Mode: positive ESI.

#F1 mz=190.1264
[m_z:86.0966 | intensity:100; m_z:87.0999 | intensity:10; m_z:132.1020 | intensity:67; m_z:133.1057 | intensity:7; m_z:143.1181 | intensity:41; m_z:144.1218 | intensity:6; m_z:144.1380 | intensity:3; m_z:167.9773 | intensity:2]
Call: Ion C8H17N2O3+, likely [M+H]+ of C8H16N2O3; structure open. Likely class: Carboxylic acids and derivatives. What was isolated is the M+1 isotope of that ion. Confidence 0.91. Retention 46 s.

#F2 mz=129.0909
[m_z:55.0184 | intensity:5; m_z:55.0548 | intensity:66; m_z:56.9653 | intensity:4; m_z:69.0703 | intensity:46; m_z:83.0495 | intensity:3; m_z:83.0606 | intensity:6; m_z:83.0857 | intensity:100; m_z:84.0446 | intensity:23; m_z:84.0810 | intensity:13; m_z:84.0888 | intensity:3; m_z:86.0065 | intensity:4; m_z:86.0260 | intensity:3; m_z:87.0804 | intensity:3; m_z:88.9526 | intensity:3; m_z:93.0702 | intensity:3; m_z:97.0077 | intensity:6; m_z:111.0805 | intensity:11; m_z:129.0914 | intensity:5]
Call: Precursor loses H2O to 111.0805, CH2O2 to 83.0857, C2H4O2 to 69.0703. Small ions: 84.0810 C5H10N+, 84.0446 C4H6NO+, 83.0857 C6H11+, 83.0606 C4H7N2+, 69.0703 C5H9+, 55.0548 C4H7+, 55.0184 C3H3O+. Commonly read as 84.0446 (glutamate or glutamine fragment), though other structures fit. Retention 109 s.

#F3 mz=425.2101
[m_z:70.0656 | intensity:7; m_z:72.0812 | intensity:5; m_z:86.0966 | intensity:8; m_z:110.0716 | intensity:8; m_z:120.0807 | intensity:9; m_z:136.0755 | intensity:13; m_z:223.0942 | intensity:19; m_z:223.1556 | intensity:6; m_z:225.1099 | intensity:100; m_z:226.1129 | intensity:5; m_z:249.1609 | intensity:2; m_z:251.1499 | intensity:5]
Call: Small ions: 120.0807 C8H10N+, 86.0966 C5H12N+, 70.0656 C4H8N+. Retention 86 s.

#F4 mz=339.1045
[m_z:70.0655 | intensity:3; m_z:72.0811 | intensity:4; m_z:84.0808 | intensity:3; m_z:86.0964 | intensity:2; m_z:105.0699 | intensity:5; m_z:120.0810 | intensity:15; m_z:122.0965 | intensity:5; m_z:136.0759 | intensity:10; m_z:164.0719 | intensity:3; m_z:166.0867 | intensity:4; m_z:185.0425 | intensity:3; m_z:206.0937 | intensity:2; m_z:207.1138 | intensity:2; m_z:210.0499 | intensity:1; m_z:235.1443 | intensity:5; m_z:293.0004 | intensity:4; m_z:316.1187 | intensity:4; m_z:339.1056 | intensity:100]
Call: Small ions: 136.0759 C8H10NO+, 122.0965 C8H12N+, 120.0810 C8H10N+, 105.0699 C8H9+, 86.0964 C5H12N+, 84.0808 C5H10N+, 72.0811 C4H10N+, 70.0655 C4H8N+. Commonly read as 136.0759 (tyrosine immonium), 120.0810 (phenylalanine immonium), 84.0808 (lysine or pipecolate immonium), though other structures fit. Retention 37 s.

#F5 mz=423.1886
[m_z:70.0655 | intensity:54 | label:C4H8N+; m_z:83.0606 | intensity:25 | label:C4H7N2+; m_z:84.0446 | intensity:50 | label:C4H6NO+; m_z:120.0809 | intensity:80 | label:C8H10N+; m_z:123.0443 | intensity:17 | label:C7H7O2+; m_z:139.0390 | intensity:34 | label:C7H7O3+; m_z:166.0865 | intensity:100 | label:C9H12NO2+; m_z:183.1493 | intensity:19 | label:C10H19N2O+; m_z:195.0765 | intensity:20 | label:C9H11N2O3+; m_z:211.1440 | intensity:19 | label:C11H19N2O2+; m_z:212.1031 | intensity:52 | label:C9H14N3O3+; m_z:213.0884 | intensity:17 | label:C9H13N2O4+; m_z:213.1233 | intensity:36 | label:C10H17N2O3+; m_z:223.0944 | intensity:43 | label:C10H13N3O3+•; m_z:240.0981 | intensity:24 | label:C10H14N3O4+; m_z:241.0820 | intensity:17 | label:C10H13N2O5+; m_z:310.1759 | intensity:19 | label:C15H24N3O4+; m_z:405.1780 | intensity:28 | label:C19H25N4O6+]
Call: Ion C19H27N4O7+, likely [M+H]+ of C19H26N4O7; structure open. Confidence 0.95. Retention 97 s.
Candidates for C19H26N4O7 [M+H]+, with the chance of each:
Gln-Glu-Phe, NC(=O)CCC(N)C(=O)NC(CCC(=O)O)C(=O)NC(Cc1ccccc1)C(=O)O (27%)
Glu-Gln-Phe, NC(=O)CCC(NC(=O)C(N)CCC(=O)O)C(=O)NC(Cc1ccccc1)C(=O)O (10%)
other (63%)

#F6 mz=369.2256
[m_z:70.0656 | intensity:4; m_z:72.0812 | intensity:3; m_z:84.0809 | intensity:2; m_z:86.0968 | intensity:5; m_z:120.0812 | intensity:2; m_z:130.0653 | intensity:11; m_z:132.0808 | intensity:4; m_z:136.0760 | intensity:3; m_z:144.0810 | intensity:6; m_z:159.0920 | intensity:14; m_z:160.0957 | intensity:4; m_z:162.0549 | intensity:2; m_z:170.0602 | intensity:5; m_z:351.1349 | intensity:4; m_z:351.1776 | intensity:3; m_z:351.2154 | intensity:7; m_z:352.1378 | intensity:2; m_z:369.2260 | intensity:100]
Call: Precursor loses H2O to 351.2154. Small ions: 159.0920 C10H11N2+, 144.0810 C10H10N+, 136.0760 C8H10NO+, 132.0808 C9H10N+, 130.0653 C9H8N+, 120.0812 C8H10N+, 86.0968 C5H12N+, 84.0809 C5H10N+, 72.0812 C4H10N+, 70.0656 C4H8N+. Commonly read as 159.0920 (tryptophan immonium), 136.0760 (tyrosine immonium), 130.0653 (indole methylene), though other structures fit. Ranked ion formulas (unconfirmed): C16H29N6O4+, score 0.31. Retention 128 s.

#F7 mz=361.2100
[m_z:70.0656 | intensity:9 | label:C4H8N+; m_z:72.0811 | intensity:19 | label:C4H10N+; m_z:74.0603 | intensity:13 | label:C3H8NO+; m_z:84.0445 | intensity:7 | label:C4H6NO+; m_z:86.0966 | intensity:100 | label:C5H12N+; m_z:87.0555 | intensity:8 | label:C3H7N2O+; m_z:87.1000 | intensity:7; m_z:116.0708 | intensity:16 | label:C5H10NO2+; m_z:119.0818 | intensity:9 | label:C4H11N2O2+; m_z:132.1022 | intensity:14 | label:C6H14NO2+; m_z:161.0923 | intensity:28 | label:C6H13N2O3+; m_z:173.1287 | intensity:14 | label:C8H17N2O2+; m_z:175.1073 | intensity:6 | label:C7H15N2O3+; m_z:199.0624 | intensity:7; m_z:199.1810 | intensity:23 | label:C11H23N2O+; m_z:217.0753 | intensity:8; m_z:227.1751 | intensity:9 | label:C12H23N2O2+; m_z:230.1139 | intensity:9 | label:C9H16N3O4+]
Call: Ion C15H29N4O6+, likely [M+H]+ of C15H28N4O6; structure open. A better scan would help confirm this. Confidence 0.71. Retention 61 s.
Candidates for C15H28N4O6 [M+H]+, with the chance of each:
Thr-Gln-Leu, CC(C)CC(NC(=O)C(CCC(N)=O)NC(=O)C(N)C(C)O)C(=O)O (11%)
Thr-Gln-Ile, CCC(C)C(NC(=O)C(CCC(N)=O)NC(=O)C(N)C(C)O)C(=O)O (6%)
other (83%)

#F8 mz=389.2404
[m_z:72.0811 | intensity:5 | label:C4H10N+; m_z:84.0809 | intensity:9 | label:C5H10N+; m_z:86.0966 | intensity:100 | label:C5H12N+; m_z:87.0554 | intensity:5 | label:C3H7N2O+; m_z:89.0598 | intensity:57 | label:C4H9O2+; m_z:90.0631 | intensity:5; m_z:95.0856 | intensity:6 | label:C7H11+; m_z:129.1023 | intensity:11 | label:C6H13N2O+; m_z:133.0860 | intensity:35; m_z:149.0963 | intensity:6 | label:C10H13O+; m_z:158.0814 | intensity:6 | label:C7H12NO3+; m_z:173.1286 | intensity:64 | label:C8H17N2O2+; m_z:175.1079 | intensity:5 | label:C7H15N2O3+; m_z:177.1122 | intensity:9 | label:C8H17O4+; m_z:189.1235 | intensity:41 | label:C8H17N2O3+; m_z:201.1234 | intensity:22 | label:C9H17N2O3+; m_z:209.1546 | intensity:5 | label:C13H21O2+; m_z:371.2281 | intensity:8 | label:C17H31N4O5+]
Call: Ion formula probably C17H33N4O6+. A better scan would help confirm this. Confidence 0.69. Retention 116 s.
Candidates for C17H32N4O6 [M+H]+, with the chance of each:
CC(C)CC(NC(=O)C(NC(=O)CN)C(C)O)C(=O)NC(C(=O)O)C(C)C (in silico) (10%)
other (90%)

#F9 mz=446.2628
[m_z:70.0655 | intensity:23 | label:C4H8N+; m_z:72.0811 | intensity:16 | label:C4H10N+; m_z:86.0966 | intensity:100 | label:C5H12N+; m_z:102.0915 | intensity:15 | label:C5H12NO+; m_z:120.0810 | intensity:16 | label:C8H10N+; m_z:171.1499 | intensity:7 | label:C9H19N2O+; m_z:173.1289 | intensity:10 | label:C8H17N2O2+; m_z:174.0878 | intensity:8 | label:C6H12N3O3+; m_z:184.0718 | intensity:8 | label:C7H10N3O3+; m_z:193.0864 | intensity:7 | label:C11H13O3+; m_z:202.0824 | intensity:11 | label:C7H12N3O4+; m_z:245.1859 | intensity:8 | label:C12H25N2O3+; m_z:247.1326 | intensity:8; m_z:265.1434 | intensity:26 | label:C15H21O4+; m_z:266.1477 | intensity:9; m_z:269.1605 | intensity:10; m_z:297.1558 | intensity:14 | label:C13H21N4O4+; m_z:315.1663 | intensity:14 | label:C13H23N4O5+]
Call: Ion C19H36N5O7+, likely [M+H]+ of C19H35N5O7; structure open. Likely class: Polypeptides. Confidence 0.88. Retention 130 s.

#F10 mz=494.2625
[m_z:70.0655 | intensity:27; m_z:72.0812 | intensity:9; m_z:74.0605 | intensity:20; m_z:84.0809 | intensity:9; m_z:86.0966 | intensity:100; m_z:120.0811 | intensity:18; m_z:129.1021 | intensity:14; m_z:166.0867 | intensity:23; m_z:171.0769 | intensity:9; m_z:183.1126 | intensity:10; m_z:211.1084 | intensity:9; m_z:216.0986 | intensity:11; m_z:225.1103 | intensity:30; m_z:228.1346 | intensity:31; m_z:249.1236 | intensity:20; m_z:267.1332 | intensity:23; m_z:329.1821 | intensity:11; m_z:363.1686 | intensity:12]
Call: Small ions: 120.0811 C8H10N+, 86.0966 C5H12N+, 84.0809 C5H10N+, 74.0605 C3H8NO+, 72.0812 C4H10N+, 70.0655 C4H8N+. Commonly read as 120.0811 (phenylalanine immonium), 86.0966 (leucine or isoleucine immonium), 70.0655 (proline immonium), though other structures fit. Retention 128 s.

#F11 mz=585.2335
[m_z:111.0442 | intensity:6 | label:C6H7O2+; m_z:121.0283 | intensity:5 | label:C7H5O2+; m_z:125.0597 | intensity:7 | label:C7H9O2+; m_z:151.0390 | intensity:27 | label:C8H7O3+; m_z:153.0548 | intensity:30 | label:C8H9O3+; m_z:167.0705 | intensity:6 | label:C9H11O3+; m_z:184.0738 | intensity:5; m_z:253.0864 | intensity:11 | label:C16H13O3+; m_z:281.1181 | intensity:5 | label:C18H17O3+; m_z:299.1292 | intensity:7 | label:C18H19O4+; m_z:309.1114 | intensity:5 | label:C19H17O4+; m_z:313.1066 | intensity:12 | label:C18H17O5+; m_z:327.1223 | intensity:46 | label:C19H19O5+; m_z:328.1279 | intensity:6; m_z:341.1378 | intensity:5 | label:C20H21O5+; m_z:359.1494 | intensity:100 | label:C20H23O6+; m_z:360.1542 | intensity:7; m_z:371.1489 | intensity:5 | label:C21H23O6+]
Call: Ion C31H37O11+, likely [M+H]+ of C31H36O11; structure open. Confidence 0.86. Retention 205 s.
Candidates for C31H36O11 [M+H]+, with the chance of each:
COc1cc(C(=O)C(CO)Oc2c(OC)cc(C3Oc4c(OC)cc(CCCO)cc4C3CO)cc2OC)ccc1O (in silico) (17%)
COC1=CC2(C=C(OC)C1=O)C(CO)C(c1ccc(O)c(OC)c1)OC2C(CO)Oc1ccc(C=CCO)cc1OC (3%)
other (80%)

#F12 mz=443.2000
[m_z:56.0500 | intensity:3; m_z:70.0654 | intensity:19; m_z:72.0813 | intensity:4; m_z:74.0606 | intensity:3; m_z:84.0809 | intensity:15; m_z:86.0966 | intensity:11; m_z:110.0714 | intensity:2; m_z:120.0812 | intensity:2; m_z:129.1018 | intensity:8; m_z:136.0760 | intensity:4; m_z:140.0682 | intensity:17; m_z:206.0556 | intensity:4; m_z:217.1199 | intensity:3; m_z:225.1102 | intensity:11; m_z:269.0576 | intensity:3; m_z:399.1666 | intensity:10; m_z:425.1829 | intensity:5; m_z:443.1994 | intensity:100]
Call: Small ions: 136.0760 C8H10NO+, 120.0812 C8H10N+, 110.0714 C5H8N3+, 86.0966 C5H12N+, 84.0809 C5H10N+, 74.0606 C3H8NO+, 72.0813 C4H10N+, 70.0654 C4H8N+, 56.0500 C3H6N+. Commonly read as 136.0760 (tyrosine immonium), 86.0966 (leucine or isoleucine immonium), 84.0809 (lysine or pipecolate immonium), though other structures fit. Ranked ion formulas (unconfirmed): C19H28N6NaO5+, score 0.38. Retention 86 s.

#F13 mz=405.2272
[m_z:70.0656 | intensity:12 | label:C4H8N+; m_z:84.0447 | intensity:10 | label:C4H6NO+; m_z:84.0809 | intensity:9 | label:C5H10N+; m_z:86.0965 | intensity:10 | label:C5H12N+; m_z:104.0528 | intensity:14 | label:C4H10NS+; m_z:144.1019 | intensity:18 | label:C7H14NO2+; m_z:158.0815 | intensity:10 | label:C7H12NO3+; m_z:175.0901 | intensity:12 | label:C7H15N2OS+; m_z:176.0918 | intensity:13 | label:C7H14NO4+; m_z:186.1240 | intensity:37 | label:C8H16N3O2+; m_z:199.0642 | intensity:26 | label:C7H11N4OS+; m_z:217.0753 | intensity:51; m_z:227.0595 | intensity:15; m_z:245.0697 | intensity:100 | label:C8H13N4O3S+; m_z:257.1605 | intensity:11 | label:C11H21N4O3+; m_z:263.0802 | intensity:13 | label:C8H15N4O4S+; m_z:359.1749 | intensity:9 | label:C15H27N4O4S+; m_z:405.2283 | intensity:93 | label:C16H33N6O4S+ (precursor)]
Call: Ion formula probably C16H33N6O4S+. Confidence 0.58. Retention 54 s.
Candidates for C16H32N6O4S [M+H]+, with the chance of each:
CCOC(=O)C(CCCN=C(N)N)NC(=O)C(C)NC(=O)C(N)CCSC (in silico) (11%)
other (89%)

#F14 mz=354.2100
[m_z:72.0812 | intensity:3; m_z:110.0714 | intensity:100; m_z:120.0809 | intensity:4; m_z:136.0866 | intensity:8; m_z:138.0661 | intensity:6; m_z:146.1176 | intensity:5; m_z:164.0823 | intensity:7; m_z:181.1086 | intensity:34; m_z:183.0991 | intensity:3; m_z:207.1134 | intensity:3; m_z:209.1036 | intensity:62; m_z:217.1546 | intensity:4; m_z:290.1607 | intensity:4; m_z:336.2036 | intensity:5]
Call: Small ions: 138.0661 C6H8N3O+, 136.0866 C7H10N3+. Retention 61 s.

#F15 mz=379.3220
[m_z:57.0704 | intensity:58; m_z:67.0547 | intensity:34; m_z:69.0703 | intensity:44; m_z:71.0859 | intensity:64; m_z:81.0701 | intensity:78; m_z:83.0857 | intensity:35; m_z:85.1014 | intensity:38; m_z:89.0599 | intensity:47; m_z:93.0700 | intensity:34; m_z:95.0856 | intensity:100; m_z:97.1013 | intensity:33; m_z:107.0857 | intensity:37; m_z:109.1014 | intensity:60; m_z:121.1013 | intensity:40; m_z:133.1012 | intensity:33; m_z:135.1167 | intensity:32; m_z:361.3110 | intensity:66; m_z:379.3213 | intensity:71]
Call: Precursor loses H2O to 361.3110. Small ions: 135.1167 C10H15+, 109.1014 C8H13+, 107.0857 C8H11+, 97.1013 C7H13+, 95.0856 C7H11+, 93.0700 C7H9+, 89.0599 C4H9O2+, 85.1014 C6H13+, 83.0857 C6H11+, 81.0701 C6H9+, 71.0859 C5H11+, 69.0703 C5H9+, 67.0547 C5H7+, 57.0704 C4H9+. Commonly read as 89.0599 (polyethylene glycol unit), though other structures fit. Retention 338 s.

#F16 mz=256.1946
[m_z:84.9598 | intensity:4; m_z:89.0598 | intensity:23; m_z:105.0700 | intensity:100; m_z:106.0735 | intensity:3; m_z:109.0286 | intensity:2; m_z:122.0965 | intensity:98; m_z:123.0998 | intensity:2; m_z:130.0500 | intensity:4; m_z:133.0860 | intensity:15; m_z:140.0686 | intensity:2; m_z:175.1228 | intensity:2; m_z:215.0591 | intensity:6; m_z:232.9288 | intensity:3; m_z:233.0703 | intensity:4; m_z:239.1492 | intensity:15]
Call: No confident match or formula. Retention 46 s.

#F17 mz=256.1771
[m_z:70.0655 | intensity:44 | label:C4H8N+; m_z:84.0808 | intensity:10 | label:C5H10N+; m_z:86.0967 | intensity:11 | label:C5H12N+; m_z:89.0598 | intensity:14; m_z:109.0649 | intensity:9 | label:C7H9O+; m_z:111.0802 | intensity:9 | label:C7H11O+; m_z:112.0870 | intensity:25 | label:C5H10N3+; m_z:136.0759 | intensity:13 | label:C8H10NO+; m_z:137.0790 | intensity:14; m_z:140.0816 | intensity:8 | label:C6H10N3O+; m_z:157.1087 | intensity:41 | label:C6H13N4O+; m_z:169.1335 | intensity:26 | label:C9H17N2O+; m_z:183.0994 | intensity:12 | label:C8H13N3O2+•; m_z:209.0994 | intensity:9; m_z:211.1555 | intensity:24 | label:C10H19N4O+; m_z:228.1822 | intensity:100 | label:C10H22N5O+; m_z:239.1496 | intensity:12 | label:C11H19N4O2+; m_z:256.1762 | intensity:25 | label:C11H22N5O2+ (precursor)]
Call: Ion formula probably C11H22N5O2+. Confidence 0.66. Retention 96 s.

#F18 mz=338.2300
[m_z:60.0813 | intensity:10 | label:C3H10N+; m_z:79.0545 | intensity:9 | label:C6H7+; m_z:81.0701 | intensity:9 | label:C6H9+; m_z:85.0286 | intensity:100 | label:C4H5O2+; m_z:93.0701 | intensity:11 | label:C7H9+; m_z:95.0857 | intensity:10 | label:C7H11+; m_z:99.0442 | intensity:6 | label:C5H7O2+; m_z:107.0856 | intensity:14 | label:C8H11+; m_z:109.0649 | intensity:6 | label:C7H9O+; m_z:109.1014 | intensity:6 | label:C8H13+; m_z:121.1012 | intensity:8; m_z:123.0806 | intensity:6 | label:C8H11O+; m_z:133.1015 | intensity:6; m_z:149.1326 | intensity:16 | label:C11H17+; m_z:177.1270 | intensity:6 | label:C12H17O+; m_z:183.1020 | intensity:6 | label:C10H15O3+; m_z:279.1588 | intensity:20 | label:C16H23O4+; m_z:338.2333 | intensity:61 | label:C19H32NO4+ (precursor)]
Call: Ion C19H32NO4+, likely [M+H]+ of C19H31NO4; structure open. Confidence 0.80. Retention 224 s.

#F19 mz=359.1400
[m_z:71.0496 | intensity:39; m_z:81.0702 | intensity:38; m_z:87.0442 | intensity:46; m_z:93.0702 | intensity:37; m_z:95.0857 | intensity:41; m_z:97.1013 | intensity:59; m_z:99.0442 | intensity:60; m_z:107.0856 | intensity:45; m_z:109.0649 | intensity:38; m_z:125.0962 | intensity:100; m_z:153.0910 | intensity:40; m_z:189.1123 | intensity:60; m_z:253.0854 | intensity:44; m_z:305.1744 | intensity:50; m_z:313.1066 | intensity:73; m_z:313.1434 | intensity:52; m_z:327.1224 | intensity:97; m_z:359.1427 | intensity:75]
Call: Small ions: 125.0962 C8H13O+, 109.0649 C7H9O+, 107.0856 C8H11+, 99.0442 C5H7O2+, 97.1013 C7H13+, 95.0857 C7H11+, 93.0702 C7H9+, 87.0442 C4H7O2+, 81.0702 C6H9+, 71.0496 C4H7O+. Retention 193 s.

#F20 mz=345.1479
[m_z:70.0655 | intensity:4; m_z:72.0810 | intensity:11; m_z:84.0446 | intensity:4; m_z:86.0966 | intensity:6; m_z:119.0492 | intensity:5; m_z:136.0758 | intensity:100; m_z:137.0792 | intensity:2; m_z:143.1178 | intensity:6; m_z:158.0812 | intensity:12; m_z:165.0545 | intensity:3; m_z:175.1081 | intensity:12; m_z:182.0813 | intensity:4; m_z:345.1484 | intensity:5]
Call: Small ions: 86.0966 C5H12N+, 72.0810 C4H10N+. Ranked ion formulas (unconfirmed): C15H25N2O5S+, score 0.33. Retention 75 s.

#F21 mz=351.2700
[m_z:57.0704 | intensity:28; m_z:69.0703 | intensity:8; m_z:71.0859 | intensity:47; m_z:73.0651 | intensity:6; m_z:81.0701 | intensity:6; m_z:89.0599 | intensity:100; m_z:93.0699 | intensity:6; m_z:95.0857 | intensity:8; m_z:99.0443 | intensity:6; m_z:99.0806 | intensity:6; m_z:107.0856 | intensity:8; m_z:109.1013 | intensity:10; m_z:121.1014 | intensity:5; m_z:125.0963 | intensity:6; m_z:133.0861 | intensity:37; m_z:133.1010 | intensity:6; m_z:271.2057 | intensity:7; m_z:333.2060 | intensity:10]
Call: Small ions: 125.0963 C8H13O+, 109.1013 C8H13+, 107.0856 C8H11+, 99.0806 C6H11O+, 99.0443 C5H7O2+, 95.0857 C7H11+, 93.0699 C7H9+, 89.0599 C4H9O2+, 81.0701 C6H9+, 73.0651 C4H9O+, 71.0859 C5H11+, 69.0703 C5H9+, 57.0704 C4H9+. Commonly read as 89.0599 (polyethylene glycol unit), though other structures fit. Retention 286 s.

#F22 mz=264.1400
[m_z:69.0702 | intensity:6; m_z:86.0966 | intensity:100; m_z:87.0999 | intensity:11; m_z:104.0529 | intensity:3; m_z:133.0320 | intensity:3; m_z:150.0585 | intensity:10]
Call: Small ions: 86.0966 C5H12N+, 69.0702 C5H9+. Commonly read as 86.0966 (leucine or isoleucine immonium), though other structures fit. Retention 65 s.

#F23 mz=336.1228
[m_z:70.0655 | intensity:9 | label:C4H8N+; m_z:76.0219 | intensity:100 | label:C2H6NS+; m_z:84.0445 | intensity:25 | label:C4H6NO+; m_z:86.0965 | intensity:11 | label:C5H12N+; m_z:104.0707 | intensity:86 | label:C4H10NO2+; m_z:105.0700 | intensity:47 | label:C8H9+; m_z:116.0165 | intensity:26 | label:C4H6NOS+; m_z:122.0965 | intensity:55 | label:C8H12N+; m_z:130.0500 | intensity:24 | label:C5H8NO3+; m_z:142.0323 | intensity:9 | label:C6H8NOS+; m_z:144.0116 | intensity:59 | label:C5H6NO2S+; m_z:161.0385 | intensity:7 | label:C5H9N2O2S+; m_z:170.0272 | intensity:7 | label:C7H8NO2S+; m_z:187.0538 | intensity:7 | label:C7H11N2O2S+; m_z:190.0534 | intensity:52 | label:C7H12NO3S+; m_z:207.0800 | intensity:67 | label:C7H15N2O3S+; m_z:215.0495 | intensity:7 | label:C8H11N2O3S+; m_z:233.0593 | intensity:41 | label:C8H13N2O4S+]
Call: [M+H]+ of C12H21N3O6S; probably Glutathione ethyl ester, CCOC(=O)CNC(=O)C(CS)NC(=O)CCC(N)C(=O)O or a near isomer. Likely class: Carboxylic acids and derivatives. Confidence 0.74. Retention 41 s.
Candidates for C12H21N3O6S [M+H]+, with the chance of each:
Glutathione ethyl ester, CCOC(=O)CNC(=O)C(CS)NC(=O)CCC(N)C(=O)O (74%)
other (26%)

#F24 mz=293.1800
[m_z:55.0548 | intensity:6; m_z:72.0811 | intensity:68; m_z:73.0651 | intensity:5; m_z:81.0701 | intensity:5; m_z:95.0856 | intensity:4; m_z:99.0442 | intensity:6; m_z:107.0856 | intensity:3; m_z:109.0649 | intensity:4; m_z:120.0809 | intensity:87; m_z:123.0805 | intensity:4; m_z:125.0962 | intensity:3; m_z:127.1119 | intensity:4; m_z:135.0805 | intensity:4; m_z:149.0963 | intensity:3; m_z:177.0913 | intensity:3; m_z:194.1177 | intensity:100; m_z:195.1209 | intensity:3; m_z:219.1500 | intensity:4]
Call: Small ions: 120.0809 C8H10N+, 72.0811 C4H10N+, 55.0548 C4H7+. Commonly read as 120.0809 (phenylalanine immonium), though other structures fit. Retention 171 s.

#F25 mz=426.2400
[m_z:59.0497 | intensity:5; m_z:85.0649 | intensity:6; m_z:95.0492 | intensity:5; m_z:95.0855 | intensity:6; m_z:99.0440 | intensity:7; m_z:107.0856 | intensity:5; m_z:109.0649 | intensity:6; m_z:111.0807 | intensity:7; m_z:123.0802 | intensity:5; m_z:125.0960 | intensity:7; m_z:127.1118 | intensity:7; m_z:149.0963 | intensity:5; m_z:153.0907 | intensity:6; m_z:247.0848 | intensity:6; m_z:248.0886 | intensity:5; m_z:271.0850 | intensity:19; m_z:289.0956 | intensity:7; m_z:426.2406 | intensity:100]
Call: Small ions: 149.0963 C10H13O+, 111.0807 C7H11O+, 107.0856 C8H11+, 95.0855 C7H11+, 59.0497 C3H7O+. Retention 206 s.

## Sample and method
Organism or sample type: Homo sapiens
Mass spectrometer: Q Exactive
Study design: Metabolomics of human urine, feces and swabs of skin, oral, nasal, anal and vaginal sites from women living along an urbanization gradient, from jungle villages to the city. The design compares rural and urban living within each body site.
Material: vagina
Extract: ethanol-water (9:1)
Clinical group: healthy
Method: C18 positive ESI, Q Exactive
Dataset: Amerindians UrbanizationGradient
Tags: feces, urine, skin, urban
